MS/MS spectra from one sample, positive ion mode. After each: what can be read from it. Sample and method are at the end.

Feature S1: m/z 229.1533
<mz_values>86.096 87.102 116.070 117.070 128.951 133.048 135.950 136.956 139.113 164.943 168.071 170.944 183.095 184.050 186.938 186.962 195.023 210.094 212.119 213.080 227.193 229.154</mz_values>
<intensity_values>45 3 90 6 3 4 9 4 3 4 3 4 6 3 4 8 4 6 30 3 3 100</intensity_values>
<label>"C5H12N+ loss of C6H9NO3" "" "C5H10NO2+ loss of C6H11NO" "" "" "" "" "" "" "" "" "" "" "" "" "" "" "" "" "" "" "C11H21N2O3+ precursor"</label>
Which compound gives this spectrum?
Ion C11H21N2O3+, likely [M+H]+ of C11H20N2O3; structure open. This scan alone may not settle the call. RT = 1.9 min.
Chance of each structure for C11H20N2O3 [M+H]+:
  H-Ile-Pro-OH, CCC(C)C(N)C(=O)N1CCCC1C(=O)O: 0.16
  Leucylproline, CC(C)CC(N)C(=O)N1CCCC1C(=O)O: 0.12
  none of these: 0.72

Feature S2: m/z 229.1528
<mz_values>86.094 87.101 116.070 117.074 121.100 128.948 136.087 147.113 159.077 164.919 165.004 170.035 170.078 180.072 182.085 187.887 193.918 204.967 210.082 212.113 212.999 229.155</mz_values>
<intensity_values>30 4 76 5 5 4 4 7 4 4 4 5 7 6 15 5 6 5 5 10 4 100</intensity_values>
<label>"" "" "C5H10NO2+ loss of C6H11NO" "" "C9H13+ loss of C2H8N2O3" "" "" "C6H15N2O2+ loss of C5H6O" "C6H11N2O3+ loss of C5H10" "" "" "" "" "" "" "" "" "" "" "" "" "C11H21N2O3+ precursor"</label>
What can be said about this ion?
Ion C11H21N2O3+, likely [M+H]+ of C11H20N2O3; structure open. This scan alone may not settle the call. RT = 2.0 min.
Chance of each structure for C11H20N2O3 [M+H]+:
  H-Ile-Pro-OH, CCC(C)C(N)C(=O)N1CCCC1C(=O)O: 0.16
  Leucylproline, CC(C)CC(N)C(=O)N1CCCC1C(=O)O: 0.11
  none of these: 0.73

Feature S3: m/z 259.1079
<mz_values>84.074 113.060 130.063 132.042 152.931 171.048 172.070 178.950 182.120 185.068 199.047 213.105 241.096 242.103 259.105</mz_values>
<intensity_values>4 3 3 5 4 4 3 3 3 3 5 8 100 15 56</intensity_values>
<label>"" "" "" "" "" "" "" "" "" "" "" "" "C14H13N2O2+ loss of H2O" "C14H14N2O2+•" "C14H15N2O3+ precursor"</label>
What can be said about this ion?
Ion formula probably C14H15N2O3+. This scan alone may not settle the call. RT = 2.0 min

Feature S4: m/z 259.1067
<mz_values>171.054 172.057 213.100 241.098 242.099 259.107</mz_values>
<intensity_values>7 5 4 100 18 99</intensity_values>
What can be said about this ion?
Ranked ion formulas (unconfirmed): C14H15N2O3+ (38% of fragment height). Top candidate: [M+H]+ of C14H14N2O3. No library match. RT = 2.0 min

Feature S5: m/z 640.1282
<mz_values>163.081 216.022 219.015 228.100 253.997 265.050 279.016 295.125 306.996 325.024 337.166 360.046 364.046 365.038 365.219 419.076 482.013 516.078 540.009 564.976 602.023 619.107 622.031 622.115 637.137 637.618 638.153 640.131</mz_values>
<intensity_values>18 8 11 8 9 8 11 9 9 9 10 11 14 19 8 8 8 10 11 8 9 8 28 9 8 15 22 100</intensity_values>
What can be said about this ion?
Neutral losses: H2O to 622.115. No confident formula. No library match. RT = 2.0 min

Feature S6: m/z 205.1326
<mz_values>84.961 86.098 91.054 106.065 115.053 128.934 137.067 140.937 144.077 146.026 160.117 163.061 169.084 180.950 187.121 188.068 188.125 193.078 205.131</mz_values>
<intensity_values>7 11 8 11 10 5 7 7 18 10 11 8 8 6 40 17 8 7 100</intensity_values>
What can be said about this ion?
Composition C12H17N2O+; not identified further. This scan alone may not settle the call. RT = 2.0 min

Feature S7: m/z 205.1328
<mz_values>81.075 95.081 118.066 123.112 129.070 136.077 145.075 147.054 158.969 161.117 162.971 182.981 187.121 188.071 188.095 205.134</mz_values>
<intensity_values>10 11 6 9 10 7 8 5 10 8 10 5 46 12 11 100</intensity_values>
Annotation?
Composition C12H17N2O+; not identified further. This scan alone may not settle the call. RT = 2.1 min

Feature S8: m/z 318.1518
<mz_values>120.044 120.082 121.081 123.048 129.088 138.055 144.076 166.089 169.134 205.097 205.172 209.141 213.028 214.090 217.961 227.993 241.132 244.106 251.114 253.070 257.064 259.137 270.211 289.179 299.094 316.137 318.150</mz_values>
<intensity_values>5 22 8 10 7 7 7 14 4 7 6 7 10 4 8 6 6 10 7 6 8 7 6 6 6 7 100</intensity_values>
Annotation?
Fragments with one fitting formula: 138.055 C7H8NO2+. No confident formula. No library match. RT = 2.1 min

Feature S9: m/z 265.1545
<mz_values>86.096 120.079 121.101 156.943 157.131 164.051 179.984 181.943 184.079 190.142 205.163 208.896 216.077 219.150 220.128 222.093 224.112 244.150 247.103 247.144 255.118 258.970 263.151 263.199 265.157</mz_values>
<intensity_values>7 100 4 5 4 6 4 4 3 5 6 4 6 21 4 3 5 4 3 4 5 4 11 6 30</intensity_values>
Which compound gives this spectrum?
Ion C14H21N2O3+, likely [M+H]+ of C14H20N2O3; structure open. RT = 2.1 min

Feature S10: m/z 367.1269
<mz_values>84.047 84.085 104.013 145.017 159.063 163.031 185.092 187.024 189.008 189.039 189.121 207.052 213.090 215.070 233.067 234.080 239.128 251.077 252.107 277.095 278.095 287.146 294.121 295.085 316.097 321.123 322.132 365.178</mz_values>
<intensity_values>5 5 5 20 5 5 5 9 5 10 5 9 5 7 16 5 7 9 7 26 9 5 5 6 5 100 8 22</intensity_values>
<label>"" "" "" "" "" "" "C8H13N2O3+ loss of C12H6O2" "" "" "" "" "" "C14H13O2+ loss of C6H6N2O3" "C13H11O3+ loss of C7H8N2O2" "C12H11NO4+•" "" "" "" "" "C17H13N2O2+ loss of C3H6O3" "" "" "" "C20H11N2O+ loss of H8O4" "" "C19H17N2O3+ loss of CH2O2" "" ""</label>
Identity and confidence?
Ion C20H19N2O5+, likely [M+H]+ of C20H18N2O5; structure open. This scan alone may not settle the call. RT = 2.2 min

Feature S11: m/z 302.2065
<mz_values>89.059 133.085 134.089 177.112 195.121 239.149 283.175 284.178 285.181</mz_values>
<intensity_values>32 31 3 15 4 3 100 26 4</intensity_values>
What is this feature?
Probably not a sample metabolite as such: magnesium adduct ion, MgC16H31O2Na+. RT = 2.2 min

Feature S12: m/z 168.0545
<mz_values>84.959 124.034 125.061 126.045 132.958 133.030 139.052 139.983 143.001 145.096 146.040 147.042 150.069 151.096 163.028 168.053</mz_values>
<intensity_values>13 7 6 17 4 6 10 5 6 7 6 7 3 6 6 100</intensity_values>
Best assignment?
Neutral losses: C2H2O to 126.045. No confident formula. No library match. RT = 2.2 min

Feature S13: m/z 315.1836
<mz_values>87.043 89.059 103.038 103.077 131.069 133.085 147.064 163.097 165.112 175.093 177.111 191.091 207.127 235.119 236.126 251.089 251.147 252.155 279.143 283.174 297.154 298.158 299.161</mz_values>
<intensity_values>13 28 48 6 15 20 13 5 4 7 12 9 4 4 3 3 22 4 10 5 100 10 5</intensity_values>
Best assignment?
Probably not a sample metabolite as such: magnesium adduct ion, MgC15H31O3S+. RT = 2.2 min

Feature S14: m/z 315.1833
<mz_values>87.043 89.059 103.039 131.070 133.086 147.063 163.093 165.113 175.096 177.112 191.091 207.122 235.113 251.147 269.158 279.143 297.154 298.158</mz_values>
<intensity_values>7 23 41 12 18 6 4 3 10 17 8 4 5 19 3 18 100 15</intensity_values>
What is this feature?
Probably not a sample metabolite as such: magnesium adduct ion, MgC15H31O3S+. RT = 2.2 min

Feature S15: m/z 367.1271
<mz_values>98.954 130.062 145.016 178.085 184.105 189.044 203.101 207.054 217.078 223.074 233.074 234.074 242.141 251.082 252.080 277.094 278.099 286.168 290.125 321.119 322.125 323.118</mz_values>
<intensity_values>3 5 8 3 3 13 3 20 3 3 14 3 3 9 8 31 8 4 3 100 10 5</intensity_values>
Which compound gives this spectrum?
Ion formula probably C20H19N2O5+. This scan alone may not settle the call. RT = 2.2 min

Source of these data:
Organism or sample type: Homo sapiens
Instrument: maXis
Preparation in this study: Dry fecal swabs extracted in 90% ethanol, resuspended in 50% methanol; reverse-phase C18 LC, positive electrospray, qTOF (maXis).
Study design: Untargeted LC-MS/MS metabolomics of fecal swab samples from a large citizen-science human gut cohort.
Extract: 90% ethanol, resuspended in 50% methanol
Clinical group: unhealthy (not otherwise specified)
Material: feces
Data set: AmericanGut3K dataset
Repository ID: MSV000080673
